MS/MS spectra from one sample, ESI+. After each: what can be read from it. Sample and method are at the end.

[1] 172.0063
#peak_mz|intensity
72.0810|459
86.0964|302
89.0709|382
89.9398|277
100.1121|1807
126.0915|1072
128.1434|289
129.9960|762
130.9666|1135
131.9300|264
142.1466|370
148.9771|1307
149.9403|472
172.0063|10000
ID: Losses from the precursor: C2H2O to 129.9960. RT = 1.6 min

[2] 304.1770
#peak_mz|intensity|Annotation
70.0654|1971|C4H8N+
84.0809|1246|C5H10N+
86.0965|1964|C5H12N+
100.0757|793|C5H10NO+
110.0715|1427|C5H8N3+ loss of C10H14N2O2
116.0708|1067|C5H10NO2+ loss of C10H12N4
120.0810|796|C8H10N+ loss of C7H12N4O2
129.1025|671|C6H13N2O+ loss of C9H9N3O
197.1290|775|C10H17N2O2+ loss of C5H5N3
217.1335|2686|C13H17N2O+ loss of C2H5N3O
245.1284|8218|C14H17N2O2+ loss of CH5N3
246.1322|1119|
287.1498|1020|C15H19N4O2+ loss of NH3
304.1768|10000|C15H22N5O2+ precursor
ID: Likely N=C(N)NCCCC1NC(=O)C(Cc2ccccc2)NC1=O or a close isomer (C15H21N5O2, [M+H]+). RT = 1.3 min.
Candidates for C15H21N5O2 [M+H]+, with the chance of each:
- N=C(N)NCCCC1NC(=O)C(Cc2ccccc2)NC1=O, p=0.72
- none of these, p=0.28

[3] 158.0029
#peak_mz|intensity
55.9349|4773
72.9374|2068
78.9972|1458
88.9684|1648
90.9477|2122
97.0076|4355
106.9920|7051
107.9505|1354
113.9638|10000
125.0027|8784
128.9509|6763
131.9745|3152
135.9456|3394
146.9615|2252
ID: Reads as inorganic or metal-containing ion. This scan alone may not settle the call. RT = 1.5 min

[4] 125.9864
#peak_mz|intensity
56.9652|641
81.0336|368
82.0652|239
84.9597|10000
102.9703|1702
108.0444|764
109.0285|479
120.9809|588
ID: Likely calcium adduct ion: CaC3H4NO2+. RT = 1.6 min

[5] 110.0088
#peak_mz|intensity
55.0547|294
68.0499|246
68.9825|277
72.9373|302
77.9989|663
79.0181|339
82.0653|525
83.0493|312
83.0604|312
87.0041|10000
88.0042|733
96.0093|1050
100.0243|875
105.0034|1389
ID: Likely magnesium adduct ion: MgC3H4NO2+. RT = 1.7 min

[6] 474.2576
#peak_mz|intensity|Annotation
70.0654|5854|C4H8N+
72.0810|3691|C4H10N+
84.0809|4612|C5H10N+
86.0965|10000|C5H12N+
102.0551|1240|C4H8NO2+
115.0502|1465|C4H7N2O2+
129.1024|4675|C6H13N2O+
143.1180|1243|C7H15N2O+
171.1127|1021|C8H15N2O2+
187.0718|2476|C7H11N2O4+
228.1345|1006|C10H18N3O3+
229.1184|1782|C10H17N2O4+
244.0926|1470|C9H14N3O5+
405.2098|947|
ID: Tentative composition C20H36N5O8+. This scan alone may not settle the call. RT = 1.8 min

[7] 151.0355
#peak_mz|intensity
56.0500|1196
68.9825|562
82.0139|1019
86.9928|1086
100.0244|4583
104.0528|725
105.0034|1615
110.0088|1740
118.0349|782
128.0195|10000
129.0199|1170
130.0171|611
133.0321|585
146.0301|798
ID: Likely magnesium adduct ion: MgC5H7N2O2+. RT = 1.5 min

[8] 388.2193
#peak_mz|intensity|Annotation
70.0654|3169|C4H8N+
72.0810|2781|C4H10N+
84.0446|1873|C4H6NO+
84.0808|1520|C5H10N+
86.0965|6870|C5H12N+
101.0711|5547|C4H9N2O+
129.0661|10000|C5H9N2O2+
129.1022|2067|C6H13N2O+
132.1022|6538|C6H14NO2+
143.1180|2783|C7H15N2O+
155.0818|4250|C7H11N2O2+
189.1239|5156|C8H17N2O3+ loss of C8H13N3O3
200.1035|2695|C8H14N3O3+ loss of C8H16N2O3
260.1605|2041|C11H22N3O4+ loss of C5H8N2O2
ID: C16H30N5O6+; most likely C16H29N5O6 as [M+H]+. No structure assigned. Likely class: Polypeptides. RT = 1.4 min

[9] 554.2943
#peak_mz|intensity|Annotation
70.0654|10000|C4H8N+
84.0445|2856|C4H6NO+
86.0965|911|C5H12N+
101.0710|6733|C4H9N2O+
115.0868|739|C5H11N2O+
127.0868|4858|C6H11N2O+
129.1025|1216|C6H13N2O+
155.0816|4355|C7H11N2O2+
215.1388|3408|C10H19N2O3+
226.1185|1096|C10H16N3O3+
244.1290|1169|C10H18N3O4+
248.1024|878|C12H14N3O3+
265.1290|917|
340.1605|770|C14H22N5O5+
ID: Tentative composition C24H40N7O8+. RT = 1.3 min

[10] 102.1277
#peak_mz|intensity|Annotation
55.0547|170|C4H7+ loss of C2H9N
56.9652|397|
57.0703|164|C4H9+ loss of C2H7N
58.0656|1084|C3H8N+ loss of C3H8
60.0448|453|
60.0560|144|
72.0810|199|C4H10N+ loss of C2H6
74.0602|146|
74.0966|1500|C4H12N+ loss of C2H4
79.0180|246|
84.9598|214|
87.0441|251|
97.0076|216|
102.1277|10000|C6H16N+ precursor
ID: C6H16N+; most likely C6H15N as [M+H]+. No structure assigned. RT = 1.6 min.
Candidates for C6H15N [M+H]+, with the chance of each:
- Triethylamine, CCN(CC)CC, p=0.43
- none of these, p=0.57

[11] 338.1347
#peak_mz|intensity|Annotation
70.0291|1141|C3H4NO+
70.0655|746|C4H8N+
86.0965|715|C5H12N+
120.0810|10000|C8H10N+
121.0843|853|
127.0504|1941|C5H7N2O2+
129.1024|475|C6H13N2O+
145.0609|2031|C5H9N2O3+ loss of C10H11NO3
166.0864|7002|C9H12NO2+ loss of C6H8N2O4
167.0900|550|
173.0559|1567|C6H9N2O4+ loss of C9H11NO2
177.1023|1282|C10H13N2O+ loss of C5H7NO5
223.1080|631|C11H15N2O3+ loss of C4H5NO3
274.1186|1868|C14H16N3O3+ loss of CH2O2 + H2O
ID: [M+H]+ of C15H19N3O6; a weak lead is Asp-Gly-Phe, NC(CC(=O)O)C(=O)NCC(=O)NC(Cc1ccccc1)C(=O)O or something close to it. RT = 1.4 min.
Candidates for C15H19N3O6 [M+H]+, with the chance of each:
- Asp-Gly-Phe, NC(CC(=O)O)C(=O)NCC(=O)NC(Cc1ccccc1)C(=O)O, p=0.62
- none of these, p=0.38

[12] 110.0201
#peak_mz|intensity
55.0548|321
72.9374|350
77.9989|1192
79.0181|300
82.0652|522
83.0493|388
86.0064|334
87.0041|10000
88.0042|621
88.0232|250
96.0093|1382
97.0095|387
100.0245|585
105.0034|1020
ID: Likely magnesium adduct ion: MgC2H4N3O+. This scan alone may not settle the call. RT = 1.7 min

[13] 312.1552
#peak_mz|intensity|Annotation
70.0654|3787|C4H8N+
72.0811|2751|C4H10N+
84.0809|2366|C5H10N+
86.0965|10000|C5H12N+
88.0394|3760|C3H6NO2+
110.0714|4321|C5H8N3+
120.0810|1168|C8H10N+ loss of C6H12N2O5
129.1023|2152|C6H13N2O+ loss of C8H9NO4
136.0761|1203|C8H10NO+ loss of C6H12N2O4
143.0818|1171|C6H11N2O2+ loss of C8H11NO3
152.0818|3442|C7H10N3O+ loss of C7H12O4
180.0767|2668|C8H10N3O2+ loss of C6H12O3
225.1232|1583|C11H17N2O3+ loss of C3H5NO2
312.1552|2539|C14H22N3O5+ precursor
ID: Tentative composition C14H22N3O5+. RT = 1.4 min

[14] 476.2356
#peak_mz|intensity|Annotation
70.0655|6323|C4H8N+
72.0811|1877|C4H10N+
74.0602|4790|C3H8NO+
84.0446|3577|C4H6NO+
86.0965|9917|C5H12N+
129.1023|2258|C6H13N2O+
131.0818|2194|C5H11N2O2+
132.1023|3257|C6H14NO2+
141.0663|3374|C6H9N2O2+
159.0764|10000|C6H11N2O3+
187.0714|4006|C7H11N2O4+
189.1235|3374|C8H17N2O3+
288.1193|2047|C11H18N3O6+ loss of C8H16N2O3
290.1707|4614|C12H24N3O5+ loss of C7H10N2O4
ID: C19H34N5O9+; most likely C19H33N5O9 as [M+H]+. No structure assigned. This scan alone may not settle the call. RT = 1.4 min

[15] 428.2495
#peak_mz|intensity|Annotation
70.0654|7852|C4H8N+
72.0811|2344|C4H10N+
84.0808|5527|C5H10N+
86.0601|1846|C4H8NO+
86.0965|4438|C5H12N+
127.0868|1445|C6H11N2O+
129.1024|10000|C6H13N2O+
132.0657|1092|C5H10NO3+
155.0814|1176|C7H11N2O2+
169.1334|2666|C9H17N2O+
183.0766|1317|C8H11N2O3+
197.1287|1378|C10H17N2O2+
215.1392|1166|C10H19N2O3+
260.1240|1111|C10H18N3O5+ loss of C9H16N2O
ID: Tentative composition C19H34N5O6+. RT = 1.4 min.
Candidates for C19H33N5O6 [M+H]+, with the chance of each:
- CC(C)C(NC(=O)CNC(=O)C(NC(=O)CNC(=O)C1CCCN1)C(C)C)C(=O)O, p=0.15
- none of these, p=0.85

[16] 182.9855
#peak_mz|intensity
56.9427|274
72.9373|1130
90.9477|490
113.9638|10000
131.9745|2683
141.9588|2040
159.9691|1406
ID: Reads as inorganic or metal-containing ion. RT = 1.8 min

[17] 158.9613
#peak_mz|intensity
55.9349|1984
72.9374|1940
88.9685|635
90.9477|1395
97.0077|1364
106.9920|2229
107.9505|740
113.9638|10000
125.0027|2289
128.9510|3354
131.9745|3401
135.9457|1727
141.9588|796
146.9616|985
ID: Reads as inorganic or metal-containing ion. RT = 1.7 min

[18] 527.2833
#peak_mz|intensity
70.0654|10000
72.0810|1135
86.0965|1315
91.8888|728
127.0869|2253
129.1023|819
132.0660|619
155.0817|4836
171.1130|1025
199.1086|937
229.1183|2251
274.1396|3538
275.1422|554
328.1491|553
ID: Small ions: 171.1130 C8H15N2O2+, 155.0817 C7H11N2O2+, 132.0660 C5H10NO3+, 129.1023 C6H13N2O+, 127.0869 C6H11N2O+, 86.0965 C5H12N+, 72.0810 C4H10N+, 70.0654 C4H8N+. RT = 1.4 min

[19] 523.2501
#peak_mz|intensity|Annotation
70.0654|3403|C4H8N+
84.0809|1951|C5H10N+
86.0601|1353|C4H8NO+
86.0966|3357|C5H12N+
120.0811|1226|C8H10N+
129.1025|3765|C6H13N2O+
194.0907|1098|C7H13N3NaO2+
251.1114|3325|C9H16N4NaO3+
279.1065|1382|
297.1168|10000|
364.1960|5073|
365.1980|1149|
410.2012|5728|C16H29N5NaO6+ loss of C5H7NO2
523.2503|9038|C21H36N6NaO8+ precursor
ID: Tentative composition C21H36N6NaO8+. Another ion of the same compound would help confirm this. RT = 1.8 min

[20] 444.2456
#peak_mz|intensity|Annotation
70.0654|2898|C4H8N+
72.0810|972|C4H10N+
86.0602|909|C4H8NO+
86.0965|10000|C5H12N+
115.0867|2913|C5H11N2O+
127.0867|934|C6H11N2O+
132.0658|4973|C5H10NO3+
143.0817|5269|C6H11N2O2+
143.1180|3137|C7H15N2O+
155.0815|1343|C7H11N2O2+
200.1033|8218|C8H14N3O3+
201.1066|764|
285.1919|4790|C13H25N4O3+ loss of C6H9NO4
313.1869|1960|C14H25N4O4+ loss of C5H9NO3
ID: C19H34N5O7+; most likely C19H33N5O7 as [M+H]+. No structure assigned. This scan alone may not settle the call. RT = 1.4 min

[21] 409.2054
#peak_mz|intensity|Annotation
70.0654|3103|C4H8N+
72.0811|3706|C4H10N+
84.0808|1234|C5H10N+
86.0965|4983|C5H12N+
120.0809|1650|C8H10N+
136.0760|1714|C8H10NO+
155.0429|1208|C4H8N2NaO3+
199.0699|1400|C6H12N2NaO4+
201.1237|1844|C9H17N2O3+
229.1186|1339|C10H17N2O4+ loss of C7H13N2NaO2
252.0949|2971|C9H15N3NaO4+ loss of C8H15NO2
296.1214|7012|C11H19N3NaO5+ loss of C6H11NO
297.1076|2408|C13H17N2O6+ loss of C4H13N2Na
409.2055|10000|C17H30N4NaO6+ precursor
ID: C17H30N4NaO6+; most likely C17H30N4O6 as [M+Na]+. No structure assigned. Likely class: Polypeptides. Another ion of the same compound would help confirm this. RT = 1.6 min

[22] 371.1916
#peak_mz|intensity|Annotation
70.0655|5122|C4H8N+
72.0810|1658|C4H10N+
84.0445|3535|C4H6NO+
84.0810|1605|C5H10N+
86.0602|1368|C4H8NO+
86.0965|4788|C5H12N+
101.0710|1735|C4H9N2O+
102.0550|835|C4H8NO2+
129.0661|1284|C5H9N2O2+
129.1025|2062|C6H13N2O+
130.0502|9668|C5H8NO3+
147.0767|10000|C5H11N2O3+
197.1288|3655|C10H17N2O2+ loss of C6H10N2O4
302.1708|593|C13H24N3O5+ loss of C3H3NO
ID: C16H27N4O6+; most likely C16H26N4O6 as [M+H]+. No structure assigned. Likely class: Carboxylic acids and derivatives. RT = 1.3 min.
Candidates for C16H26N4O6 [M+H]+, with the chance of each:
- CC(C)CC(NC(=O)C1CCC(=O)N1)C(=O)NC(CCC(N)=O)C(=O)O (in silico), p=0.07
- CCC(C)C(NC(=O)C1CCC(=O)N1)C(=O)NC(CCC(N)=O)C(=O)O (in silico), p=0.05
- none of these, p=0.88

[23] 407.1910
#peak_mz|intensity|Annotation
70.0654|4836|C4H8N+
72.0811|1910|C4H10N+
84.0809|1362|C5H10N+
86.0601|10000|C4H8NO+
86.0964|4438|C5H12N+
120.0810|7812|C8H10N+
129.1025|1951|C6H13N2O+
132.0659|1907|C5H10NO3+
136.0759|1713|C8H10NO+
143.0815|1523|C6H11N2O2+
171.0761|3799|C7H11N2O3+
233.1280|1602|C13H17N2O2+ loss of C6H10N2O4
260.1243|5508|C10H18N3O5+ loss of C9H9NO
407.1932|1628|C19H27N4O6+ precursor
ID: C19H27N4O6+; most likely C19H26N4O6 as [M+H]+. No structure assigned. RT = 1.8 min

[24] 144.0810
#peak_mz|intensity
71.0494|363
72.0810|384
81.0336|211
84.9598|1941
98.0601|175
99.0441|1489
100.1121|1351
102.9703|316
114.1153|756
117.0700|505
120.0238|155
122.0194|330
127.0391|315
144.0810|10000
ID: Tentative composition C10H10N+. This spectrum alone may not be enough to confirm it. RT = 1.5 min

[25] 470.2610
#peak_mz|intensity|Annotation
70.0654|10000|C4H8N+
72.0812|748|C4H10N+
84.0808|2000|C5H10N+
86.0965|2527|C5H12N+
91.8894|617|
116.0710|1344|C5H10NO2+
127.0869|2257|C6H11N2O+
129.1024|3726|C6H13N2O+
155.0816|2839|C7H11N2O2+
183.1494|1766|C10H19N2O+
211.1449|650|C11H19N2O2+
217.1183|1857|C9H17N2O4+
229.1186|974|C10H17N2O4+
470.2617|602|C21H36N5O7+ precursor
ID: C21H36N5O7+; most likely C21H35N5O7 as [M+H]+. No structure assigned. This scan alone may not settle the call. RT = 1.7 min

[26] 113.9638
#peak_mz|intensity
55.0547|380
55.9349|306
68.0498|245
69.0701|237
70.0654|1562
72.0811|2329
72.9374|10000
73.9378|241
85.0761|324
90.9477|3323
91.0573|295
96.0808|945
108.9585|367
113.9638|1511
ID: Likely iron adduct ion: FeC2H4NO+. RT = 1.3 min

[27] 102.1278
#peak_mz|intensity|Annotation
55.0548|172|C4H7+ loss of C2H9N
56.0500|152|
56.9653|435|
57.0704|217|C4H9+ loss of C2H7N
58.0656|1261|C3H8N+ loss of C3H8
60.0448|383|
72.0810|196|C4H10N+ loss of C2H6
74.0604|113|
74.0967|1389|C4H12N+ loss of C2H4
79.0181|240|
84.9598|158|
87.0441|395|
97.0077|231|
102.1278|10000|C6H16N+ precursor
ID: [M+H]+ of C6H15N; best candidate, uncertain: Triethylamine, CCN(CC)CC. Likely class: Organonitrogen compounds. RT = 1.3 min.
Candidates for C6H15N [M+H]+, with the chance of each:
- Triethylamine, CCN(CC)CC, p=0.60
- N,N-dimethylbutylamine, CCCCN(C)C, p=0.03
- none of these, p=0.37

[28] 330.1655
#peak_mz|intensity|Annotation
70.0654|2268|C4H8N+
72.0810|10000|C4H10N+
74.0603|1554|C3H8NO+
84.0445|1633|C4H6NO+
86.0965|2705|C5H12N+
104.0529|1504|
106.0500|1952|C3H8NO3+
118.0864|7471|C5H12NO2+
129.1022|1131|C6H13N2O+
133.0319|1245|
140.0709|3074|C7H10NO2+ loss of C7H14N2O4
150.0586|2352|
185.0923|1769|C8H13N2O3+ loss of C6H11NO3
197.1287|1140|C10H17N2O2+ loss of C4H7NO4
ID: Tentative composition C14H24N3O6+. RT = 1.3 min

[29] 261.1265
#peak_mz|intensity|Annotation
70.0654|737|C4H8N+ loss of C7H13NO3S
84.0808|396|
86.0965|1638|C5H12N+ loss of C6H9NO3S
129.1025|545|C6H13N2O+ loss of C5H8O2S
130.0655|344|
132.1022|435|C6H14NO2+ loss of C5H7NOS
141.1024|566|C7H13N2O+ loss of C4H8O2S
169.1335|1076|C9H17N2O+ loss of C2H4O2S
175.0867|318|
197.1288|10000|C10H17N2O2+ loss of CH4OS
198.1323|1152|
203.0818|1185|
245.0919|1636|
261.1256|401|C11H21N2O3S+ precursor
ID: C11H21N2O3S+; most likely C11H20N2O3S as [M+H]+. No structure assigned. Likely class: Carboxylic acids and derivatives. RT = 1.4 min

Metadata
Source: Clostridium sporogenes
MS platform: Q Exactive
Preparation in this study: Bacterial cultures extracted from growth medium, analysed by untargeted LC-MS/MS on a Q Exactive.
Time: 72 h
Treatment: bile acids added
Strain: G000007625 | Clostridium sporogenes ATCC 15579
Material: bacterial culture
Title: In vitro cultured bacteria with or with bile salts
